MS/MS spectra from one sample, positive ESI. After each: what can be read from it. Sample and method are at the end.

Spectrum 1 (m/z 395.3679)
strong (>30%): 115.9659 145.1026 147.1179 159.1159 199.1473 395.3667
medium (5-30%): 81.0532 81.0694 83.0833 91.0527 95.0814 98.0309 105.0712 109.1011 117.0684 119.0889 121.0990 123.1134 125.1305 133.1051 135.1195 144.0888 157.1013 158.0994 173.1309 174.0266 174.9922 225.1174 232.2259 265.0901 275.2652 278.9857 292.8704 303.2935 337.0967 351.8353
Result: Best ion formula, uncertain: C29H47+. This scan alone may not settle the call. Much of the strong signal is not assigned to this ion. RT 487 s.

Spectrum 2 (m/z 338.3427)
strong (>30%): 321.3169 [C22H41O+] 338.3437 [C22H44NO+ precursor]
medium (5-30%): 81.0695 [C6H9+] 83.0856 [C6H11+] 85.1005 [C6H13+] 95.0860 [C7H11+] 97.0665 97.1010 [C7H13+] 100.0759 [C5H10NO+] 109.1013 [C8H13+] 111.1163 [C8H15+] 114.0909 [C6H12NO+] 121.1020 [C9H13+] 123.1168 [C9H15+] 125.0967 [C8H13O+] 125.1325 [C9H17+] 128.1076 [C7H14NO+] 135.1185 139.1116 [C9H15O+] 142.1236 [C8H16NO+] 149.1316 156.1407 170.1530 254.2502 303.3071 304.3065 322.3182
weak (<5%): 86.0613 111.0796 137.1325 [C10H17+] 163.1497 184.1690 [C11H22NO+] 195.1746 [C13H23O+] 226.2210 240.2329 [C15H30NO+] 282.2799 [C18H36NO+]
Result: Tentatively the lipid FA 22:1 amide (C22H43NO, [M+H]+). Confidence 0.50. RT 487 s.

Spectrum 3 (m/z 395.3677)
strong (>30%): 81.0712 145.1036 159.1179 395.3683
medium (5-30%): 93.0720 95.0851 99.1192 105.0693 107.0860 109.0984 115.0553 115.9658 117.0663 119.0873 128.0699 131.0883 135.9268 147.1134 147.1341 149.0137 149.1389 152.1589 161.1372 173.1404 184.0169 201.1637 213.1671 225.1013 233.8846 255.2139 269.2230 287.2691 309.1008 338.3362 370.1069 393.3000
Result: Best ion formula, uncertain: C29H47+. Much of the strong signal is not assigned to this ion. RT 488 s.

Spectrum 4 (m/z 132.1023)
strong (>30%): 86.0959 [C5H12N+] 132.1030 [C6H14NO2+ precursor]
medium (5-30%): 87.0985 89.0000 98.0078 106.0151 109.0206 110.0165 115.9644 121.9695
weak (<5%): 92.9005 116.9613
Result: [M+H]+ of C6H13NO2; a weak lead is Leucine, CC(C)CC(N)C(=O)O or something close to it. Class: Carboxylic acids and derivatives. Confidence 0.51. RT 489 s.
Possible structures for C6H13NO2 [M+H]+ (probability): Leucine, CC(C)CC(N)C(=O)O, p=0.51; Isoleucine, CCC(C)C(N)C(=O)O, p=0.07; none of these, p=0.42

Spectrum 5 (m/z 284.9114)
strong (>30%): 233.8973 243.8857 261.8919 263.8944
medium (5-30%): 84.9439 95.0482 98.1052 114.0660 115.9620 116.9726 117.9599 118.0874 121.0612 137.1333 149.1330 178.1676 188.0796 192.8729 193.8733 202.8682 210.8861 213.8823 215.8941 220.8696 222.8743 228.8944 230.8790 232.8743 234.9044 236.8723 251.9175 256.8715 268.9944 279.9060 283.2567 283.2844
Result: Reads as inorganic or metal-containing ion. Confidence 0.65. RT 490 s.

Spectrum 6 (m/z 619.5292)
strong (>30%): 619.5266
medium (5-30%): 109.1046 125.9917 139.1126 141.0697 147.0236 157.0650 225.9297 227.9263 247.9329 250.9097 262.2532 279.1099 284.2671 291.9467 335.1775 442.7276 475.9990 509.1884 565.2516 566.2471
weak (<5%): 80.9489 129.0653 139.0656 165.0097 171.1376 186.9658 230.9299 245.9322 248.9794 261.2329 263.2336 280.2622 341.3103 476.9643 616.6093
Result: Fragments with one fitting formula: 141.0697 C11H9+, 139.1126 C9H15O+, 129.0653 C5H9N2O2+. RT 491 s.

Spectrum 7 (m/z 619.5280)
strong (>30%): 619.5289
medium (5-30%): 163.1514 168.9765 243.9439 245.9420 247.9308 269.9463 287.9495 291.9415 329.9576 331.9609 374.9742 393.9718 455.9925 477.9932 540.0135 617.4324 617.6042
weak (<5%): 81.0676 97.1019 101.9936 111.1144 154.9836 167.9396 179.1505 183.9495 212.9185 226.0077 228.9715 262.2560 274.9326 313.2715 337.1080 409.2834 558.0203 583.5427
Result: Best ion formula, uncertain: C43H71S+. RT 495 s.

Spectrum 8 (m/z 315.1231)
strong (>30%): 149.0596 [C9H9O2+]
medium (5-30%): 96.9964 105.0305 115.0823 150.0645 156.9771 177.0031 239.1294 253.9131 290.8816 299.0689
weak (<5%): 106.0377 122.0301 148.0850 149.1954 171.1047 205.0393 217.9027 218.8780 221.8906 294.8683 313.3382
Result: Likely Diethylene glycol dibenzoate, O=C(OCCOCCOC(=O)c1ccccc1)c1ccccc1 (C18H18O5, [M+H]+). This scan alone may not settle the call. Confidence 0.87. RT 495 s.
Possible structures for C18H18O5 [M+H]+ (probability): Diethylene glycol dibenzoate, O=C(OCCOCCOC(=O)c1ccccc1)c1ccccc1, p=0.87; none of these, p=0.13

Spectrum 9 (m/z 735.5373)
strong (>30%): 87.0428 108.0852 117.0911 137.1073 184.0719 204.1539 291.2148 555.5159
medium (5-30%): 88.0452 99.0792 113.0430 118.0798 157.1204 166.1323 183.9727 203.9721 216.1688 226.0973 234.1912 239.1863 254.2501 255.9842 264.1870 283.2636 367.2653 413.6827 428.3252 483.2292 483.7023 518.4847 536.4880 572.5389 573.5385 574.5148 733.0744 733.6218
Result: Fragments with one fitting formula: 137.1073 C8H13N2+. RT 495 s.

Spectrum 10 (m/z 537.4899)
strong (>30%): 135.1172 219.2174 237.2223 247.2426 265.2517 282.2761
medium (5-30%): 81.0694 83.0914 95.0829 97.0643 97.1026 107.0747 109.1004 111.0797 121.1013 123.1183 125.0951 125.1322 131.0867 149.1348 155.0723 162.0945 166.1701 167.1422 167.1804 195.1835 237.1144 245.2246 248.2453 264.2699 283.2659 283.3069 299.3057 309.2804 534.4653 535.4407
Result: Best ion formula, uncertain: C34H65O4+. RT 497 s.

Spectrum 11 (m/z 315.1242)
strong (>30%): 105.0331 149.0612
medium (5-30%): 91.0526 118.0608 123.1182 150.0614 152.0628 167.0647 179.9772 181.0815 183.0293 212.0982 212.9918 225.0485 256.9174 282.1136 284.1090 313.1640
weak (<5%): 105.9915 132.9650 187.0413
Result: Best ion formula, uncertain: C18H19O5+. Much of the strong signal is not assigned to this ion. RT 498 s.

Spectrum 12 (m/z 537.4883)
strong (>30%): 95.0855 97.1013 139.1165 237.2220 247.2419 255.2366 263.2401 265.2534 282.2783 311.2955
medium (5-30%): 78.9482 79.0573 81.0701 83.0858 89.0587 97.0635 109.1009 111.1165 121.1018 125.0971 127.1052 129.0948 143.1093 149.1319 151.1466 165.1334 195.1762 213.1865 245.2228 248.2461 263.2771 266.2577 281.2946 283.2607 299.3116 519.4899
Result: Ion formula C34H65O4+; adduct and structure open. RT 498 s.

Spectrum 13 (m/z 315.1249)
strong (>30%): 105.0327 [C7H5O+] 149.0594 [C9H9O2+]
medium (5-30%): 77.0046 95.0604 95.0794 106.0377 109.0614 150.0724 152.9488 165.0586 189.8752 211.1732 257.1458 259.1685 285.0380 299.1788
weak (<5%): 92.9008 98.1375 134.9313 146.0956 153.9992
Result: [M+H]+ of C18H18O5; a weak lead is Diethylene glycol dibenzoate, O=C(OCCOCCOC(=O)c1ccccc1)c1ccccc1 or something close to it. This scan alone may not settle the call. Confidence 0.70. RT 498 s.
Possible structures for C18H18O5 [M+H]+ (probability): Diethylene glycol dibenzoate, O=C(OCCOCCOC(=O)c1ccccc1)c1ccccc1, p=0.47; 2-[2-(2-benzoyloxyethoxy)ethyl]benzoic acid, O=C(OCCOCCc1ccccc1C(=O)O)c1ccccc1, p=0.07; none of these, p=0.46

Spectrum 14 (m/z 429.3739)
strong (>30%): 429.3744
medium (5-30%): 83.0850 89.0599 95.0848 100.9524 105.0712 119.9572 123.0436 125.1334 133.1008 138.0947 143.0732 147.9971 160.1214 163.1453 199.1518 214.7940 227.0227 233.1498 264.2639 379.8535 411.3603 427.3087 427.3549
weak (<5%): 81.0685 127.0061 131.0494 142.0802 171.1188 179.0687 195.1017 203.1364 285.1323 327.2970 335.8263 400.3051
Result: Best ion formula, uncertain: C29H49O2+. RT 498 s.

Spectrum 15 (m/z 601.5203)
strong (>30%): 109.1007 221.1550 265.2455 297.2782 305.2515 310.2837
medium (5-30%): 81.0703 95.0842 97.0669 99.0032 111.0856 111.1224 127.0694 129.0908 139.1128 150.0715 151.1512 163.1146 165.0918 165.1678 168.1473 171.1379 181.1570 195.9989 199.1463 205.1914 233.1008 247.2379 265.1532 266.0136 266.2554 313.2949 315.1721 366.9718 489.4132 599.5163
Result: Best ion formula, uncertain: C39H69O4+. RT 499 s.

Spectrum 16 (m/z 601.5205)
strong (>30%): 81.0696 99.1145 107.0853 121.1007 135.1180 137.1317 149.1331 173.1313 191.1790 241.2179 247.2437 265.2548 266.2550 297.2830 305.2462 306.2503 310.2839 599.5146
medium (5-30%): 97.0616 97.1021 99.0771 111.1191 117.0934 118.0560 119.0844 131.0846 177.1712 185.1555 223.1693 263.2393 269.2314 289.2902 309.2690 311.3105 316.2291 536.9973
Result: Best ion formula, uncertain: C39H69O4+. This scan alone may not settle the call. RT 501 s.

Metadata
Source: Homo sapiens
Mass spectrometer: maXis
Study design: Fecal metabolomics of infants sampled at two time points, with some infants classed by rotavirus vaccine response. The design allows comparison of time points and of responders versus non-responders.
Sample metadata: material: stool; recent antibiotic use: <6 months; clinical group: rotavirus vaccine non-responder; extract: ethanol extraction
Dataset: CMI - UVA Fecal Metabolomics 10.11.2018
Tags: CMI, GNPS, Fecal, Metabolomics
Accession: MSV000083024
